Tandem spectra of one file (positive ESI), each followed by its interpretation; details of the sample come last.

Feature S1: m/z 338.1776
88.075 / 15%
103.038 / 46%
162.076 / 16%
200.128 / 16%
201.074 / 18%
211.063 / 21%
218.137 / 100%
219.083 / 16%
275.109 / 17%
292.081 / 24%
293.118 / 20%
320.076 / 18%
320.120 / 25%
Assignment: Precursor loses C2H7N to 293.118. Fragments with one fitting formula: 103.038 C4H7O3+, 88.075 C4H10NO+. No confident formula. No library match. RT = 41 s

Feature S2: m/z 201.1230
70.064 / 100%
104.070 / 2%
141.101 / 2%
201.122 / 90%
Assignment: Ion C9H17N2O3+, likely [M+H]+ of C9H16N2O3; structure open. Confidence 0.90. RT = 56 s

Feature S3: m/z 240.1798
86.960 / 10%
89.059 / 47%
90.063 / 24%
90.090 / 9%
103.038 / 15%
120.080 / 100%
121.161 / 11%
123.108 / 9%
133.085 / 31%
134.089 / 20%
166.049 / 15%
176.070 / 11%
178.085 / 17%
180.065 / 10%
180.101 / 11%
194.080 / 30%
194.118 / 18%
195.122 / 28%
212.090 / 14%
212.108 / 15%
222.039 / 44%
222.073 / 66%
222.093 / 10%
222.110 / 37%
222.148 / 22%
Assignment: Precursor loses C2H7N to 195.122. Best ion formula, uncertain: C10H26NO5+. RT = 75 s

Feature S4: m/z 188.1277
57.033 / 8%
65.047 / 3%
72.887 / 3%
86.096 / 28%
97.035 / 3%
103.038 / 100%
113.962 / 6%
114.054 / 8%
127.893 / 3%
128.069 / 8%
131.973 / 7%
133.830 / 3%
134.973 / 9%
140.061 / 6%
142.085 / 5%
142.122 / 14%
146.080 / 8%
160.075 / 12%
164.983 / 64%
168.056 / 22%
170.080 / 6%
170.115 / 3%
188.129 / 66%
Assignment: Precursor loses CH2O2 to 142.122. Best ion formula, uncertain: C9H18NO3+. Confidence 0.51. RT = 61 s

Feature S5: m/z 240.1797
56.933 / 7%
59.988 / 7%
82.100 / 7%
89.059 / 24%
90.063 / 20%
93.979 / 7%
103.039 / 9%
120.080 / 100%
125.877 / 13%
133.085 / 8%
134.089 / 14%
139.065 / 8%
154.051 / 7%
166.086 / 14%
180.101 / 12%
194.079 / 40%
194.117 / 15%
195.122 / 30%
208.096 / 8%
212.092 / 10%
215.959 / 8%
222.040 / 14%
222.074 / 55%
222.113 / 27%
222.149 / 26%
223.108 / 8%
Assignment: Precursor loses C2H7N to 195.122. The ion is C10H26NO5+. A better scan would help confirm this. RT = 76 s

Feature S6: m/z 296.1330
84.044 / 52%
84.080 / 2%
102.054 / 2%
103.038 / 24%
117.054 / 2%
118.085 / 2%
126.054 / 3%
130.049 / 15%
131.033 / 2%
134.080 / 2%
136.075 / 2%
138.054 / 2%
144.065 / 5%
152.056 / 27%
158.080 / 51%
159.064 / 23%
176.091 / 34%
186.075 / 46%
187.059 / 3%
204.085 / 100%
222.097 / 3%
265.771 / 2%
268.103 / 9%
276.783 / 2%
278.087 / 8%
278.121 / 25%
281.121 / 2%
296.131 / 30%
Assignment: Precursor loses H2O to 278.121. Tentatively bis(2,3-dihydroxypropyl) (2S)-2-aminopentanedioate, NC(CCC(=O)OCC(O)CO)C(=O)OCC(O)CO (C11H21NO8, [M+H]+). Likely class: Carboxylic acids and derivatives. Confidence 0.63. RT = 48 s.
Chance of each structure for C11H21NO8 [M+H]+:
  bis(2,3-dihydroxypropyl) (2S)-2-aminopentanedioate, NC(CCC(=O)OCC(O)CO)C(=O)OCC(O)CO: 0.63
  other: 0.37

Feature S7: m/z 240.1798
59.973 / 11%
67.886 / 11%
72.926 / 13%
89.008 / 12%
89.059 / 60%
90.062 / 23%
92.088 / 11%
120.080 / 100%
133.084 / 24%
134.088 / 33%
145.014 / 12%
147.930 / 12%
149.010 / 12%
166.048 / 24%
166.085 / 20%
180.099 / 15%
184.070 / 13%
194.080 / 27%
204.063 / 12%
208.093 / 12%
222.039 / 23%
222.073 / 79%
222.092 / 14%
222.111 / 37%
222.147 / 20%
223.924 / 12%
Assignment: The ion is C10H26NO5+. A better scan would help confirm this. RT = 67 s

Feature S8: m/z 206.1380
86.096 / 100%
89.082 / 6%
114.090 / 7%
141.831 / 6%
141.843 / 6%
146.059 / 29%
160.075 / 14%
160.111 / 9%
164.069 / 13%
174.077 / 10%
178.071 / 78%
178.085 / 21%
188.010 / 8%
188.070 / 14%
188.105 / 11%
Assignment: Best ion formula, uncertain: C9H20NO4+. RT = 73 s

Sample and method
Source given for the study: environmental samples
Instrument: LTQ Orbitrap Elite
Study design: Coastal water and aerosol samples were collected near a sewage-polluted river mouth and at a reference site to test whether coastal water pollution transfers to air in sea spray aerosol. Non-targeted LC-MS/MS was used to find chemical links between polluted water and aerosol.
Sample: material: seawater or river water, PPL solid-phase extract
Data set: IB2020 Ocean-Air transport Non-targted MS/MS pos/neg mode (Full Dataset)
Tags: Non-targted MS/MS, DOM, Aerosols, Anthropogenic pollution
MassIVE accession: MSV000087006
